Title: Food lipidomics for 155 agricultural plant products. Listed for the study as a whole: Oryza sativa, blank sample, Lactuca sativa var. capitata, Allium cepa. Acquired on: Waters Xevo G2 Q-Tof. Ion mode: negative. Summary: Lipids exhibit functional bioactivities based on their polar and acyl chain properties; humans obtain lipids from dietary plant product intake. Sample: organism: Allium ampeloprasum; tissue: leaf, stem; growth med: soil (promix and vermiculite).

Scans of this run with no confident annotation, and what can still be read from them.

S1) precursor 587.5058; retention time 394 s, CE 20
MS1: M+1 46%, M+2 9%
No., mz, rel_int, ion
1, 125.0259, 23, 
2, 501.4963, 30, 
3, 503.4770, 28, 
4, 503.5093, 20, 
5, 504.4851, 10, 
6, 543.5140, 248, C37H67O2- (loss of CO2)
7, 543.6704, 15, 
8, 544.5196, 110, 
9, 545.5198, 37, 
10, 587.5043, 999, precursor
Result: Ion C38H67O4-, likely [M-H]- of C38H68O4; structure open. This scan alone may not settle the call.

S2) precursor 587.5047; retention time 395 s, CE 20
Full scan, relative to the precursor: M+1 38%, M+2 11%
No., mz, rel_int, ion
1, 107.0133, 9, 
2, 125.0235, 14, C6H5O3-
3, 501.4922, 12, 
4, 503.4727, 25, 
5, 503.4919, 10, 
6, 503.5428, 23, 
7, 504.4857, 10, 
8, 543.5132, 289, C37H67O2- (loss of CO2)
9, 544.5201, 127, 
10, 545.5123, 26, 
11, 587.5065, 999, precursor
Result: Ion C38H67O4-, likely [M-H]- of C38H68O4; structure open. This scan alone may not settle the call.

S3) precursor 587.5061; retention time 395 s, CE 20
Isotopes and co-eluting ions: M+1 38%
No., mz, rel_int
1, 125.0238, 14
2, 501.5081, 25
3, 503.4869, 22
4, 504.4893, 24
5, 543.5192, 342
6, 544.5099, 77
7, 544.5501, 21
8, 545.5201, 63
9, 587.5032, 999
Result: Ion formula C38H67O4-; adduct and structure open. This scan alone may not settle the call.

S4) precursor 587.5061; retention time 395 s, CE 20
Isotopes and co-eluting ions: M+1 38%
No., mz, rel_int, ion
1, 122.0393, 8, 
2, 125.0226, 9, 
3, 314.9549, 8, 
4, 501.5041, 29, C35H65O- (loss of C3H2O3)
5, 502.5049, 29, 
6, 543.5170, 242, C37H67O2- (loss of CO2)
7, 544.5192, 93, 
8, 545.5107, 28, 
9, 578.4142, 12, 
10, 587.5010, 999, precursor
Result: Ion C38H67O4-, likely [M-H]- of C38H68O4; structure open. This scan alone may not settle the call.

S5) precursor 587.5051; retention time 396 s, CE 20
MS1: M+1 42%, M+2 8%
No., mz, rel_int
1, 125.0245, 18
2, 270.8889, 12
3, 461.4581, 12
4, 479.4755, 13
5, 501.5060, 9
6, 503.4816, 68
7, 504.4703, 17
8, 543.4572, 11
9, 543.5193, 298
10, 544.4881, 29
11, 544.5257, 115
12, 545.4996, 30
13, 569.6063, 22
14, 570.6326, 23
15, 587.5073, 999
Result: Ion formula C38H67O4-; adduct and structure open. This scan alone may not settle the call.

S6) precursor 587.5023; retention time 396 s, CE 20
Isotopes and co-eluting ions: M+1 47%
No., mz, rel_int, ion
1, 125.0232, 40, C6H5O3-
2, 300.9668, 11, 
3, 457.4153, 12, 
4, 461.4900, 11, 
5, 501.4813, 36, 
6, 501.5119, 9, 
7, 503.4761, 34, 
8, 504.4952, 24, 
9, 519.5510, 10, 
10, 543.5169, 290, C37H67O2- (loss of CO2)
11, 544.5028, 36, 
12, 544.5329, 54, 
13, 570.5019, 16, 
14, 587.5050, 999, precursor
Result: Ion C38H67O4-, likely [M-H]- of C38H68O4; structure open.
Candidates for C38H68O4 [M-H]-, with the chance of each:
CCCCCCCCCCCCCCCCCCCCCCCCCCCCCCCC(=O)c1c(O)cc(O)cc1O (in silico), p=13%
not listed, p=87%

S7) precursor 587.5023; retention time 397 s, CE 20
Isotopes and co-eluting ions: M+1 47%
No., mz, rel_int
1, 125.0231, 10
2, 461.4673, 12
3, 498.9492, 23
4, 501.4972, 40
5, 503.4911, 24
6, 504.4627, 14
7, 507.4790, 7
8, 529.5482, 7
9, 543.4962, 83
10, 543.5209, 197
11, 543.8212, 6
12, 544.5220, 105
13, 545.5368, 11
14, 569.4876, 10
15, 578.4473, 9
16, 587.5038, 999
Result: Ion formula C38H67O4-; adduct and structure open. This scan alone may not settle the call.

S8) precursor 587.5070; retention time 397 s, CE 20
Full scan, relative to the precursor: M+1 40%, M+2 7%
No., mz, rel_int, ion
1, 126.0252, 10, 
2, 411.8662, 11, 
3, 503.4964, 15, 
4, 525.4993, 11, 
5, 525.5308, 16, 
6, 525.8607, 30, 
7, 543.3361, 11, 
8, 543.5137, 315, C37H67O2- (loss of CO2)
9, 544.5187, 63, 
10, 569.4966, 20, C38H65O3- (loss of H2O)
11, 577.9811, 12, 
12, 587.5049, 999, precursor
Result: Ion C38H67O4-, likely [M-H]- of C38H68O4; structure open. This scan alone may not settle the call.

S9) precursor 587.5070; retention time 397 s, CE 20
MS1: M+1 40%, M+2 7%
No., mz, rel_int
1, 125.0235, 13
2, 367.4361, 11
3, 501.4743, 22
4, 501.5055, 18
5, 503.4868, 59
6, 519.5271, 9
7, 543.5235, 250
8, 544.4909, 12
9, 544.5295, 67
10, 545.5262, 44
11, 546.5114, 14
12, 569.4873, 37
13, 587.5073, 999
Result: Ion formula C38H67O4-; adduct and structure open. This scan alone may not settle the call.

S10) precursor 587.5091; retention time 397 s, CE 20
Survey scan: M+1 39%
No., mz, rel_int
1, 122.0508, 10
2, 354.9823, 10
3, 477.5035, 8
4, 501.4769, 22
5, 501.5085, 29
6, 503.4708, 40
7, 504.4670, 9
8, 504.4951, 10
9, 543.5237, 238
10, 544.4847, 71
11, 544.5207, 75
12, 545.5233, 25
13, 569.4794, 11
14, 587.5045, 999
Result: Ion formula C38H67O4-; adduct and structure open. This scan alone may not settle the call.

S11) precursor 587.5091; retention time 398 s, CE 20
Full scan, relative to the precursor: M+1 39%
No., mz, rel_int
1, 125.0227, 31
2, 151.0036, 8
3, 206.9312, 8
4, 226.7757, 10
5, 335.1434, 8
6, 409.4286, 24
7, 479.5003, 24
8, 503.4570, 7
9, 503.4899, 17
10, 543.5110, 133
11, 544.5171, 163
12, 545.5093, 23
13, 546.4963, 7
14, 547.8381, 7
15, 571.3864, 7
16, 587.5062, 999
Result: Tentative composition C38H67O4-.
